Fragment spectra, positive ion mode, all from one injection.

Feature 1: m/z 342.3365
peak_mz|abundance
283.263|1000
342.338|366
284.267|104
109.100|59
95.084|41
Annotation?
Mass differences fit C3H9N to 283.263. Ranked ion formulas (unconfirmed): C21H44NO2+ (38% of fragment height). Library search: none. tR 7.2 min.

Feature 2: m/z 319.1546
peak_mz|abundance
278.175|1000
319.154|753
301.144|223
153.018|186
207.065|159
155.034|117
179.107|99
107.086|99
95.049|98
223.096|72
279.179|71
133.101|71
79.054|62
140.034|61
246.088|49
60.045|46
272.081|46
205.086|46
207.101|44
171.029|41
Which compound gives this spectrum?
Ion C18H23O5+, likely [M+H]+ of C18H22O5; structure open. tR 7.3 min.

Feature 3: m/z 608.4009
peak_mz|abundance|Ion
194.118|1000|C11H16NO2+
467.373|790|
453.307|766|C23H41N4O5+
481.302|654|C24H41N4O6+
109.101|447|C8H13+
114.055|423|C5H8NO2+
608.403|369|precursor
157.097|367|C7H13N2O2+
67.054|226|C5H7+
58.065|194|C3H8N+
95.086|182|C7H11+
100.112|172|C6H14N+
57.070|160|C4H9+
81.070|157|C6H9+
175.108|153|C7H15N2O3+
213.160|143|C11H21N2O2+
71.086|140|C5H11+
173.117|137|C9H17O3+
468.376|136|
368.255|135|C19H34N3O4+
86.060|130|C4H8NO+
340.223|130|C17H30N3O4+
271.165|127|C13H23N2O4+
198.149|117|C11H20NO2+
69.070|115|C5H9+
83.086|114|C6H11+
313.274|113|C19H37O3+
212.128|105|C11H18NO3+
454.310|97|
85.101|89|C6H13+
482.305|73|
277.217|67|C18H29O2+
70.065|65|C4H8N+
255.171|62|C13H23N2O3+
186.113|62|C9H16NO3+
97.101|62|C7H13+
Annotation?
Ion C31H54N5O7+, likely [M+H]+ of C31H53N5O7; structure open. A better scan would help confirm this. tR 7.4 min.
Candidates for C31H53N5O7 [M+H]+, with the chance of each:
CCC(C)C1NC(=O)C2CCCN2C(=O)C(C(C)CC)OC(=O)CCNC(=O)C(C)N(C)C(=O)C(C(C)CC)N(C)C1=O 0.08
CCC(C)C1N=C(O)C2CCCN2C(=O)C(CC(C)C)OC(=O)CCN=C(O)C(C)N(C)C(=O)C(C(C)CC)N(C)C1=O 0.05
none of these 0.87

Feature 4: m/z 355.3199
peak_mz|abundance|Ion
95.086|1000|C7H11+
81.070|793|C6H9+
109.101|656|C8H13+
97.101|588|C7H13+
83.086|564|C6H11+
123.117|506|C9H15+
98.097|486|
69.070|474|C5H9+
283.263|470|C18H35O2+
57.070|346|C4H9+
67.054|321|C5H7+
111.117|314|C8H15+
121.101|313|
100.112|273|
135.117|270|C10H15+
295.300|251|C20H39O+
161.133|245|C12H17+
107.086|233|C8H11+
337.287|227|
71.086|218|C5H11+
133.101|212|C10H13+
149.132|210|C11H17+
137.133|202|C10H17+
147.117|197|C11H15+
93.070|190|C7H9+
55.055|183|C4H7+
277.288|183|C20H37+
163.148|182|C12H19+
119.086|161|C9H11+
179.071|149|
85.101|147|C6H13+
105.070|134|C8H9+
201.164|132|
308.900|129|
175.148|127|C13H19+
125.133|125|C9H17+
Identity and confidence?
Ion C22H43O3+, likely [M+H]+ of C22H42O3; structure open. tR 7.4 min.

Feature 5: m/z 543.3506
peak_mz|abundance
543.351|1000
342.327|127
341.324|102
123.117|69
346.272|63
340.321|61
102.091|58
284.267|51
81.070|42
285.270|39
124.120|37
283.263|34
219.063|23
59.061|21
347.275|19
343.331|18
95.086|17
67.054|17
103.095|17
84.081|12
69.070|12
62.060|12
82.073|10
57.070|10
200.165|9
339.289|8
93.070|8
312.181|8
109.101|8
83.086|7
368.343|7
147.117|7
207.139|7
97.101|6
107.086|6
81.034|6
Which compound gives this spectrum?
Fragments with one fitting formula: 147.117 C11H15+, 123.117 C9H15+, 109.101 C8H13+, 102.091 C5H12NO+, 97.101 C7H13+, 95.086 C7H11+, 93.070 C7H9+, 84.081 C5H10N+, 83.086 C6H11+, 81.070 C6H9+, 69.070 C5H9+, 67.054 C5H7+, 62.060 C2H8NO+, 59.061 C2H7N2+, 57.070 C4H9+. No confident formula. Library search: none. tR 7.6 min.

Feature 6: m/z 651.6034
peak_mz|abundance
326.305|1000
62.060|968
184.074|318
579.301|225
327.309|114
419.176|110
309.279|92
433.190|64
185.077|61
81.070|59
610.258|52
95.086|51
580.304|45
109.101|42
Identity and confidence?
The ion at 326.305 would be the monomer if this is a proton-bound dimer. Fragments with one fitting formula: 95.086 C7H11+, 81.070 C6H9+, 62.060 C2H8NO+. No confident formula. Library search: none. tR 7.7 min.

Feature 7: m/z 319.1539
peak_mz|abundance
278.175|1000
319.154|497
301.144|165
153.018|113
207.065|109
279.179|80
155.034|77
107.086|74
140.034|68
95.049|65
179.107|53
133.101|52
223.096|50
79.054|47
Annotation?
Ion C18H23O5+, likely [M+H]+ of C18H22O5; structure open. Some main peaks are unassigned, so the spectrum may be mixed. tR 7.7 min.

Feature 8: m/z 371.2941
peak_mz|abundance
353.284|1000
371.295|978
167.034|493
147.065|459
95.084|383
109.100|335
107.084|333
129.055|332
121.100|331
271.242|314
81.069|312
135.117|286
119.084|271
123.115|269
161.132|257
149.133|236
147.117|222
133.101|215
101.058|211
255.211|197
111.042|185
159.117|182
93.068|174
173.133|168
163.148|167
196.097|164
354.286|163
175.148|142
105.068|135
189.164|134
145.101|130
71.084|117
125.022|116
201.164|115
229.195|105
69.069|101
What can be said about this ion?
The ion is C25H39O2+. A better scan would help confirm this. tR 7.7 min.

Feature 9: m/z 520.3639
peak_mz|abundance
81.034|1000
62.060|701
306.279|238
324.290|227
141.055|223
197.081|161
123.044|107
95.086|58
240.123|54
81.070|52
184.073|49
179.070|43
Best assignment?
Ranked ion formulas (unconfirmed): C30H50NO6+ (95% of fragment height). If C30H50NO6+: main product ions: 324.290 C20H38NO2+, 306.279 C20H36NO+, 240.123 C12H18NO4+, 197.081 C10H13O4+, 179.070 C10H11O3+, 141.055 C7H9O3+, 123.044 C7H7O2+, 95.086 C7H11+, 81.070 C6H9+, 81.034 C5H5O+, 62.060 C2H8NO+. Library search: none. tR 7.8 min.

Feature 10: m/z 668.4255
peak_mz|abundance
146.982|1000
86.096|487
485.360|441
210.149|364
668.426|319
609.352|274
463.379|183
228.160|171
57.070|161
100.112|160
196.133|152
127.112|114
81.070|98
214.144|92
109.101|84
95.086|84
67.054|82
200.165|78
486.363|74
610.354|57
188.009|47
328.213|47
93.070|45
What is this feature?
Mass differences fit C3H9N to 609.352. Fragments with one fitting formula: 127.112 C8H15O+, 109.101 C8H13+, 100.112 C6H14N+, 95.086 C7H11+, 86.096 C5H12N+, 81.070 C6H9+, 67.054 C5H7+, 57.070 C4H9+. Often a marker: 86.096 (leucine or isoleucine immonium); isomers are possible. No confident formula. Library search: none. tR 8.1 min.

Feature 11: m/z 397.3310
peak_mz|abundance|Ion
351.326|1000|C23H43O2+
95.086|446|C7H11+
81.070|386|C6H9+
109.101|307|C8H13+
200.092|270|
168.102|204|
376.273|203|
69.070|202|C5H9+
67.054|192|C5H7+
352.329|172|
83.086|167|C6H11+
123.117|167|C9H15+
141.128|164|C9H17O+
57.070|158|C4H9+
97.101|152|C7H13+
71.086|137|C5H11+
135.117|131|C10H15+
121.101|129|
169.159|101|C11H21O+
380.260|98|
147.117|89|C11H15+
107.086|89|C8H11+
376.775|86|
93.070|79|C7H9+
55.055|77|C4H7+
161.133|74|C12H17+
189.164|70|C14H21+
213.164|70|C16H21+
333.315|69|C23H41O+
127.112|69|C8H15O+
72.081|68|
119.086|66|C9H11+
57.034|66|C3H5O+
133.101|63|C10H13+
118.086|62|
137.133|57|C10H17+
Annotation?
Ion formula probably C24H45O4+. tR 8.1 min.

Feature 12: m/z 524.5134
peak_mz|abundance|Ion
524.516|1000|precursor
170.154|750|C10H20NO+
156.138|245|C9H18NO+
338.341|52|C22H44NO+
394.378|41|C24H48N3O+
171.158|39|
153.055|37|
475.680|37|
412.158|36|
72.081|33|C4H10N+
507.488|33|C32H63N2O2+
113.096|30|C7H13O+
Annotation?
Ion C32H66N3O2+, likely [M+H]+ of C32H65N3O2; structure open. tR 8.3 min.

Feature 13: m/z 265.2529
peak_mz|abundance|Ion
265.253|1000|precursor
99.044|753|
95.086|411|C7H11+
81.070|352|C6H9+
69.070|348|C5H9+
83.086|320|C6H11+
247.242|294|C18H31+
97.101|281|C7H13+
121.101|265|
109.101|258|C8H13+
135.117|248|C10H15+
67.054|209|C5H7+
149.133|167|C11H17+
57.070|137|C4H9+
55.055|128|C4H7+
111.117|125|C8H15+
107.086|123|C8H11+
93.070|113|C7H9+
123.117|113|C9H15+
168.078|96|
203.107|94|
139.039|92|
71.086|88|C5H11+
163.148|73|C12H19+
137.133|67|C10H17+
97.065|64|C6H9O+
79.054|58|C6H7+
246.230|55|
85.101|53|C6H13+
83.049|50|C5H7O+
154.050|49|
111.081|47|C7H11O+
151.148|45|C11H19+
247.095|44|
85.065|42|C5H9O+
177.164|42|C13H21+
Best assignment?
The ion is C18H33O+. tR 8.7 min.

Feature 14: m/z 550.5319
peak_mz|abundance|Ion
550.532|1000|precursor
168.138|755|C10H18NO+
182.154|122|C11H20NO+
366.373|67|C24H48NO+
98.060|64|C5H8NO+
140.107|40|C8H14NO+
169.142|34|
What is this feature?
Ion C34H68N3O2+, likely [M+H]+ of C34H67N3O2; structure open. tR 8.7 min.

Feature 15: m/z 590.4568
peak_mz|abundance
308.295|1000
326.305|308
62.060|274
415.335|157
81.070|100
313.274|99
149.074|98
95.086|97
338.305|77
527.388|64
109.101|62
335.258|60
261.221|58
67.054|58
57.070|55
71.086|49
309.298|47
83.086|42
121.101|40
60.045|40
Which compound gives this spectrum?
Ranked ion formulas (unconfirmed): C39H60NO3+ (92% of fragment height). If C39H60NO3+: assigned ions: 527.388 C37H51O2+, 415.335 C31H43+, 338.305 C21H40NO2+, 335.258 C21H35O3+, 326.305 C20H40NO2+, 313.274 C19H37O3+, 308.295 C20H38NO+, 261.221 C18H29O+, 109.101 C8H13+, 95.086 C7H11+, 83.086 C6H11+, 81.070 C6H9+, 71.086 C5H11+, 67.054 C5H7+, 62.060 C2H8NO+, 60.045 C2H6NO+, 57.070 C4H9+. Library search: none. tR 8.7 min.

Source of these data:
Source: Alternaria
Instrument: Q Exactive
Run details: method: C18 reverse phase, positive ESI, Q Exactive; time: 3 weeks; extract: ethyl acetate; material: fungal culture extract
Dataset: Chemical and Genetic Fungal Diversity
Repository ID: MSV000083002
